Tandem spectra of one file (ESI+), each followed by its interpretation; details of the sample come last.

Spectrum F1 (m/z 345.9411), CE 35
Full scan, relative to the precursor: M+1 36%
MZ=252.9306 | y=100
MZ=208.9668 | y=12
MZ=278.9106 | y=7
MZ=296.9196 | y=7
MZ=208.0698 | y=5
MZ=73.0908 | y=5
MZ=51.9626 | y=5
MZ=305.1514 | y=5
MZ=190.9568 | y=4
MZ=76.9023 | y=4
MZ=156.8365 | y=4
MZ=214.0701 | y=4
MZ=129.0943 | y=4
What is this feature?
Reads as inorganic or metal-containing ion. tR 22.3 min.

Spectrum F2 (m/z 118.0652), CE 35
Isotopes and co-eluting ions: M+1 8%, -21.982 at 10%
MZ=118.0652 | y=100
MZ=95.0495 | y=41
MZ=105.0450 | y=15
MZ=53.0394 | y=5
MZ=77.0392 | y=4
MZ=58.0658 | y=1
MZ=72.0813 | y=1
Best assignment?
Best ion formula, uncertain: C8H8N+. tR 22.1 min.

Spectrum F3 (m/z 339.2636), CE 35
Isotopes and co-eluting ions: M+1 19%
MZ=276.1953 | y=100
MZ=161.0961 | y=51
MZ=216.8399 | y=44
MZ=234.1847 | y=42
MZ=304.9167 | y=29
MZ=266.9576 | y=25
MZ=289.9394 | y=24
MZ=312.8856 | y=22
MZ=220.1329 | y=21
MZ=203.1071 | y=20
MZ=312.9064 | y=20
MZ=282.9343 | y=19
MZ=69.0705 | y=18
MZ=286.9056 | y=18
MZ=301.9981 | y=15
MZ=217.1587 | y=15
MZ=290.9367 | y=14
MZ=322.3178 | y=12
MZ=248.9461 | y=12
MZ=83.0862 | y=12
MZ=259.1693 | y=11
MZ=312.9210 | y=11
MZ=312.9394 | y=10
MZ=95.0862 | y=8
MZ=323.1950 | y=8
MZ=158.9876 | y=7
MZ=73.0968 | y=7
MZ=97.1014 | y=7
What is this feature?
By mass alone: 97.1014 C7H13+. tR 22.1 min.

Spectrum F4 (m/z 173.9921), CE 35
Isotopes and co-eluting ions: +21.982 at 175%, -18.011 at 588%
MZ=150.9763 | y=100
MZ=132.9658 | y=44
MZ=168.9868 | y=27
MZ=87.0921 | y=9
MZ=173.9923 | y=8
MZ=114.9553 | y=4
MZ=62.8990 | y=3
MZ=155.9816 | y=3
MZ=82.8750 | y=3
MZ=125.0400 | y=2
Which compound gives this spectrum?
Reads as inorganic or metal-containing ion. tR 22.1 min.

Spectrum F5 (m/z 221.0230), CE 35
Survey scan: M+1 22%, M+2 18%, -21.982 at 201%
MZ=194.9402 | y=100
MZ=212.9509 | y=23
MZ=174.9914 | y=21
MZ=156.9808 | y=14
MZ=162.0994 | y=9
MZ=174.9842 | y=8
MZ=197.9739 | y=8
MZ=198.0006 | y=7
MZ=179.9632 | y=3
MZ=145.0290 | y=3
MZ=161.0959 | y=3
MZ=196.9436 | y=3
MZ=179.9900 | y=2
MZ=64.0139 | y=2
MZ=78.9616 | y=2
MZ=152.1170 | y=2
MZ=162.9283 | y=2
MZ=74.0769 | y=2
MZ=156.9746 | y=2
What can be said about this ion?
Reads as inorganic or metal-containing ion. tR 22.1 min.

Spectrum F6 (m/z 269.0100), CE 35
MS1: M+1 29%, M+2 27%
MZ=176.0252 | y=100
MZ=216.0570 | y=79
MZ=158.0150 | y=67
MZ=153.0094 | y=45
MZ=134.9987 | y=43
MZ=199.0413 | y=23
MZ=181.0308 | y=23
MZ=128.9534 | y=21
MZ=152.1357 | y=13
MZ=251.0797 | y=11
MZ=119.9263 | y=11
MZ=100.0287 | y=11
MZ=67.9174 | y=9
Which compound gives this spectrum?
Reads as metal adduct ion. tR 22.1 min.

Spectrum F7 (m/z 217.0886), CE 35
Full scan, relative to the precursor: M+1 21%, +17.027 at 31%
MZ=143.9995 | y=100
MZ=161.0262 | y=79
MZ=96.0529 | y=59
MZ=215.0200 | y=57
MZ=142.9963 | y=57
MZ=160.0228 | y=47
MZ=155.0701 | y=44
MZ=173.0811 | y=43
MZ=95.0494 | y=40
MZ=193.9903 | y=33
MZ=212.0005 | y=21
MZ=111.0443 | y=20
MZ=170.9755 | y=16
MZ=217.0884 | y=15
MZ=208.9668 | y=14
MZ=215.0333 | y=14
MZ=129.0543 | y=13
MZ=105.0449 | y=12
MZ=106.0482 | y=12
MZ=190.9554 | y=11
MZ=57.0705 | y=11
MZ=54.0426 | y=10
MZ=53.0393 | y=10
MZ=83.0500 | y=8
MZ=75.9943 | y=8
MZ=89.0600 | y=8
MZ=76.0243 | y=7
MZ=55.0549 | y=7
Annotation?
Neutral losses: C4H8 to 161.0262. By mass alone: 155.0701 C8H11O3+, 111.0443 C6H7O2+, 95.0494 C6H7O+, 89.0600 C4H9O2+, 57.0705 C4H9+. tR 22.2 min.

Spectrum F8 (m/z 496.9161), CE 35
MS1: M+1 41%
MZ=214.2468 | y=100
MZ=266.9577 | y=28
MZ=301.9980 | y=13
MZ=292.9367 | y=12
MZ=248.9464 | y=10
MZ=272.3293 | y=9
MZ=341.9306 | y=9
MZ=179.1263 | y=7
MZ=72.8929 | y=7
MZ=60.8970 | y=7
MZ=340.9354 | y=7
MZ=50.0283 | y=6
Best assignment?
Reads as inorganic or metal-containing ion. tR 22.3 min.

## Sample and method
Acquired on: Q Exactive
Preparation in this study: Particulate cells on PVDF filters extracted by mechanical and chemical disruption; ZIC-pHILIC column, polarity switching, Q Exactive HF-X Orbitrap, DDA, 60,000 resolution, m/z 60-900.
Method: HILIC positive mode DDA
Latitude and longitude as deposited: 48.15 N, 123.01 W
Dose: 90 nM
Time: 96 hours
Setting: Puget Sound seawater, 8 m depth, summer
Material: marine particulate matter on filter
Treatment: 13C7,15N-labelled homarine
Data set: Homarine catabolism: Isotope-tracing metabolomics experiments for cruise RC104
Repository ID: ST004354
